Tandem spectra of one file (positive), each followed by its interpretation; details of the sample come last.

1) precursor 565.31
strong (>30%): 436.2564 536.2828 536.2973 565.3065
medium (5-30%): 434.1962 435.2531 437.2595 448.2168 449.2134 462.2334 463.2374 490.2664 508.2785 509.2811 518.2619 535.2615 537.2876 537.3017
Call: No formula scored well. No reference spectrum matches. RT 509 s.

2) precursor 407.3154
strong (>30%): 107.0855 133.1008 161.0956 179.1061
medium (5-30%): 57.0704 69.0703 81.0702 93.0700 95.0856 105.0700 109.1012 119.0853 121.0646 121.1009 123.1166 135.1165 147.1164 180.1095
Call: Fragments with one fitting formula: 119.0853 C9H11+, 109.1012 C8H13+, 107.0855 C8H11+, 105.0700 C8H9+, 95.0856 C7H11+, 93.0700 C7H9+, 81.0702 C6H9+, 69.0703 C5H9+, 57.0704 C4H9+. No formula scored well. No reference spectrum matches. RT 494 s.

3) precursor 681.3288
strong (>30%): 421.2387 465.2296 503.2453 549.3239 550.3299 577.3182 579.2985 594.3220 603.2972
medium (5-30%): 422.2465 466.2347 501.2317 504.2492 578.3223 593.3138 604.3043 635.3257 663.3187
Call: No formula scored well. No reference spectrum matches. RT 501 s.

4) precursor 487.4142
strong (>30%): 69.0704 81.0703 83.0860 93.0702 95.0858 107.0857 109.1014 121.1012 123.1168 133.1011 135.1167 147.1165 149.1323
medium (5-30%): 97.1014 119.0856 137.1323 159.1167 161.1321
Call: Fragments with one fitting formula: 161.1321 C12H17+, 149.1323 C11H17+, 137.1323 C10H17+, 119.0856 C9H11+, 109.1014 C8H13+, 107.0857 C8H11+, 97.1014 C7H13+, 95.0858 C7H11+, 93.0702 C7H9+, 83.0860 C6H11+, 81.0703 C6H9+, 69.0704 C5H9+. No formula scored well. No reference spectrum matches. RT 462 s.

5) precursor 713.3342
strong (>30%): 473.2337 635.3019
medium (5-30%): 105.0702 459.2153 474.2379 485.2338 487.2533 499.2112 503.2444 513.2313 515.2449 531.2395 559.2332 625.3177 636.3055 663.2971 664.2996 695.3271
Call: Fragments with one fitting formula: 105.0702 C8H9+. No formula scored well. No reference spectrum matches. RT 500 s.

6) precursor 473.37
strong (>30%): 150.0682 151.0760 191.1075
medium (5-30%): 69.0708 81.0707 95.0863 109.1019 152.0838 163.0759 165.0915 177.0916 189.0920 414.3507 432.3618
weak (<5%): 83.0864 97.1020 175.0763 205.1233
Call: Fragments with one fitting formula: 109.1019 C8H13+, 95.0863 C7H11+, 81.0707 C6H9+, 69.0708 C5H9+. No formula scored well. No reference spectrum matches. RT 510 s.

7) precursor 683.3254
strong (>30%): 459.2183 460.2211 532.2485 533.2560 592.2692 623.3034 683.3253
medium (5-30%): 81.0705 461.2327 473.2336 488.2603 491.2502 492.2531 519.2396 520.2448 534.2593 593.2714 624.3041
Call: Fragments with one fitting formula: 81.0705 C6H9+. No formula scored well. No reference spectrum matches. RT 502 s.

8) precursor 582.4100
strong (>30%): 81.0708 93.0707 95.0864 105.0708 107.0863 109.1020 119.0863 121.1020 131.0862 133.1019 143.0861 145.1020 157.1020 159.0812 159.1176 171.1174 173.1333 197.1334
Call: Fragments with one fitting formula: 173.1333 C13H17+, 171.1174 C13H15+, 157.1020 C12H13+, 143.0861 C11H11+, 119.0863 C9H11+, 109.1020 C8H13+, 107.0863 C8H11+, 105.0708 C8H9+, 95.0864 C7H11+, 93.0707 C7H9+, 81.0708 C6H9+. No formula scored well. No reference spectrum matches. RT 488 s.

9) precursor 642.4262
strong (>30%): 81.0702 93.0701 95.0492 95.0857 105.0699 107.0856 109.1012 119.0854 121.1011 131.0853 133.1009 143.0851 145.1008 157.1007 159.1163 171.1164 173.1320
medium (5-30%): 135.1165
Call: Fragments with one fitting formula: 173.1320 C13H17+, 171.1164 C13H15+, 157.1007 C12H13+, 143.0851 C11H11+, 119.0854 C9H11+, 109.1012 C8H13+, 107.0856 C8H11+, 105.0699 C8H9+, 95.0857 C7H11+, 93.0701 C7H9+, 81.0702 C6H9+. No formula scored well. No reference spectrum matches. RT 492 s.

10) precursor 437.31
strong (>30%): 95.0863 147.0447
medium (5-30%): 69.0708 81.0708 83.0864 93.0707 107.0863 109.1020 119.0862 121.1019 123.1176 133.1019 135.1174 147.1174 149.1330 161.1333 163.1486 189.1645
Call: Fragments with one fitting formula: 163.1486 C12H19+, 161.1333 C12H17+, 149.1330 C11H17+, 119.0862 C9H11+, 109.1020 C8H13+, 107.0863 C8H11+, 95.0863 C7H11+, 93.0707 C7H9+, 83.0864 C6H11+, 81.0708 C6H9+, 69.0708 C5H9+. No formula scored well. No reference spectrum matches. RT 459 s.

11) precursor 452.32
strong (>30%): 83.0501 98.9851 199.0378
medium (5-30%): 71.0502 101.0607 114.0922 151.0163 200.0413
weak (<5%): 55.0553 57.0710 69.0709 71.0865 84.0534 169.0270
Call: Fragments with one fitting formula: 114.0922 C6H12NO+, 101.0607 C5H9O2+, 83.0501 C5H7O+, 71.0502 C4H7O+. No formula scored well. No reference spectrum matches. RT 474 s.

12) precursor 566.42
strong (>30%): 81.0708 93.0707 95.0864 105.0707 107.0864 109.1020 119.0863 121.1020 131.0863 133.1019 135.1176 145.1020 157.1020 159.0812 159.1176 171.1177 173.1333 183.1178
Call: Fragments with one fitting formula: 173.1333 C13H17+, 171.1177 C13H15+, 157.1020 C12H13+, 119.0863 C9H11+, 109.1020 C8H13+, 107.0864 C8H11+, 105.0707 C8H9+, 95.0864 C7H11+, 93.0707 C7H9+, 81.0708 C6H9+. No formula scored well. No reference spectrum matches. RT 487 s.

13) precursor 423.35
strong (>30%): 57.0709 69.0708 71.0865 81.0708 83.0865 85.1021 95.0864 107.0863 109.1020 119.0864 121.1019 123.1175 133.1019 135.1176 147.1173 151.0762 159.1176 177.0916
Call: Fragments with one fitting formula: 151.0762 C9H11O2+, 119.0864 C9H11+, 109.1020 C8H13+, 107.0863 C8H11+, 95.0864 C7H11+, 85.1021 C6H13+, 83.0865 C6H11+, 81.0708 C6H9+, 71.0865 C5H11+, 69.0708 C5H9+, 57.0709 C4H9+. No formula scored well. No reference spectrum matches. RT 471 s.

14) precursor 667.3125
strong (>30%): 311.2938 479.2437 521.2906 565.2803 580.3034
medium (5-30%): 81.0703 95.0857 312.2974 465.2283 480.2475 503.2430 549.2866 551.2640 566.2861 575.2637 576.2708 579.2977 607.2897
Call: Fragments with one fitting formula: 95.0857 C7H11+, 81.0703 C6H9+. No formula scored well. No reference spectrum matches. RT 489 s.

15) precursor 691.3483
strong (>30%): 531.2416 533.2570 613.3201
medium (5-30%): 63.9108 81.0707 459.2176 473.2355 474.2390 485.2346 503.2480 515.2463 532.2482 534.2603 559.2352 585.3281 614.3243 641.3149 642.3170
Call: Fragments with one fitting formula: 81.0707 C6H9+. No formula scored well. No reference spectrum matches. RT 510 s.

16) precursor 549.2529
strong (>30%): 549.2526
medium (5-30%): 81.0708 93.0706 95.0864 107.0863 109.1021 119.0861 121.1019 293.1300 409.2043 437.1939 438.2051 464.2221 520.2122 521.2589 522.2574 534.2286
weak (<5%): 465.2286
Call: Fragments with one fitting formula: 119.0861 C9H11+, 109.1021 C8H13+, 107.0863 C8H11+, 95.0864 C7H11+, 93.0706 C7H9+, 81.0708 C6H9+. No formula scored well. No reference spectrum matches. RT 472 s.

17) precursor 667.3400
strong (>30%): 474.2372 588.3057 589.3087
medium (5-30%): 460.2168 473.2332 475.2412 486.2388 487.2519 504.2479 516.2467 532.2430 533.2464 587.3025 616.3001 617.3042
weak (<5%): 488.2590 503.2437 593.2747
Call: No formula scored well. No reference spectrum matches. RT 503 s.

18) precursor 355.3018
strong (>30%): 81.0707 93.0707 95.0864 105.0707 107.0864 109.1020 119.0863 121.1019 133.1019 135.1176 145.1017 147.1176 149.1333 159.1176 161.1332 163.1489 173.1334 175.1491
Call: Fragments with one fitting formula: 173.1334 C13H17+, 163.1489 C12H19+, 161.1332 C12H17+, 149.1333 C11H17+, 119.0863 C9H11+, 109.1020 C8H13+, 107.0864 C8H11+, 105.0707 C8H9+, 95.0864 C7H11+, 93.0707 C7H9+, 81.0707 C6H9+. No formula scored well. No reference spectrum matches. RT 468 s.

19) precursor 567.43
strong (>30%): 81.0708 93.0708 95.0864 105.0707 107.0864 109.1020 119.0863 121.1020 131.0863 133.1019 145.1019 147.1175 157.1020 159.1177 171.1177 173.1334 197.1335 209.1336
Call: Fragments with one fitting formula: 173.1334 C13H17+, 171.1177 C13H15+, 157.1020 C12H13+, 119.0863 C9H11+, 109.1020 C8H13+, 107.0864 C8H11+, 105.0707 C8H9+, 95.0864 C7H11+, 93.0708 C7H9+, 81.0708 C6H9+. No formula scored well. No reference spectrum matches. RT 485 s.

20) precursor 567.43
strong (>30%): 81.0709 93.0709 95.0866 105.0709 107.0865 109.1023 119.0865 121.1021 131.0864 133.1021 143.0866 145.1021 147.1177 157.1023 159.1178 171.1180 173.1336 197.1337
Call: Fragments with one fitting formula: 173.1336 C13H17+, 171.1180 C13H15+, 157.1023 C12H13+, 143.0866 C11H11+, 119.0865 C9H11+, 109.1023 C8H13+, 107.0865 C8H11+, 105.0709 C8H9+, 95.0866 C7H11+, 93.0709 C7H9+, 81.0709 C6H9+. No formula scored well. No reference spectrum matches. RT 506 s.

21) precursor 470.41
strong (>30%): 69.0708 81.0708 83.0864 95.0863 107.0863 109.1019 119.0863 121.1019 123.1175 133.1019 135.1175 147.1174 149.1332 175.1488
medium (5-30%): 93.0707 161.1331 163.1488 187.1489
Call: Tentative composition C32H53O2+. The selected precursor is its M+1 isotope peak. (p = 0.81). RT 510 s.

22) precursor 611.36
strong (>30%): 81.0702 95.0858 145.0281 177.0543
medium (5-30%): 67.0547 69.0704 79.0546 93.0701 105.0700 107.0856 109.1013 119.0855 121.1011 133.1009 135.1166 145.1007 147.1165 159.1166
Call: Fragments with one fitting formula: 119.0855 C9H11+, 109.1013 C8H13+, 107.0856 C8H11+, 105.0700 C8H9+, 95.0858 C7H11+, 93.0701 C7H9+, 81.0702 C6H9+, 79.0546 C6H7+, 69.0704 C5H9+, 67.0547 C5H7+. No formula scored well. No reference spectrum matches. RT 473 s.

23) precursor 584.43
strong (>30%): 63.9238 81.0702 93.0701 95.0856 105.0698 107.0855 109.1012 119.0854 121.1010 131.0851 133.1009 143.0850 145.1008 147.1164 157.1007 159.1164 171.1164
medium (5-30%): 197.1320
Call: Fragments with one fitting formula: 171.1164 C13H15+, 157.1007 C12H13+, 143.0850 C11H11+, 119.0854 C9H11+, 109.1012 C8H13+, 107.0855 C8H11+, 105.0698 C8H9+, 95.0856 C7H11+, 93.0701 C7H9+, 81.0702 C6H9+. No formula scored well. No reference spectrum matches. RT 507 s.

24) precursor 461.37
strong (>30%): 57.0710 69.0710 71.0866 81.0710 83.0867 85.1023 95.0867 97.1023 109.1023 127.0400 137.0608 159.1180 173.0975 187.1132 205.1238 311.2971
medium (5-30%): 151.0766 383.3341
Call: Fragments with one fitting formula: 151.0766 C9H11O2+, 137.0608 C8H9O2+, 127.0400 C6H7O3+, 109.1023 C8H13+, 97.1023 C7H13+, 85.1023 C6H13+, 71.0866 C5H11+. No formula scored well. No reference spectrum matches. RT 508 s.

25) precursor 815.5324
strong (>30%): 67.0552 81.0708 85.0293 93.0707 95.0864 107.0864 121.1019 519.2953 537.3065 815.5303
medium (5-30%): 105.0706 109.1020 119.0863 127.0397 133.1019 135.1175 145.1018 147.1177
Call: Fragments with one fitting formula: 127.0397 C6H7O3+, 119.0863 C9H11+, 109.1020 C8H13+, 107.0864 C8H11+, 105.0706 C8H9+, 95.0864 C7H11+, 93.0707 C7H9+, 85.0293 C4H5O2+, 81.0708 C6H9+, 67.0552 C5H7+. No formula scored well. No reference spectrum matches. RT 487 s.

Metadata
Species: Euphorbiaceae
MS platform: Q-Exactive Plus
Preparation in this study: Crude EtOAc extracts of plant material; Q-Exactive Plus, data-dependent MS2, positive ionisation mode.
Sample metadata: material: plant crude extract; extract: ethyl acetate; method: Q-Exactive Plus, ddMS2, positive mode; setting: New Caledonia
Dataset: New Caledonian Euphorbiaceae part1
Tags: euphorbiaceae, new-caledonia
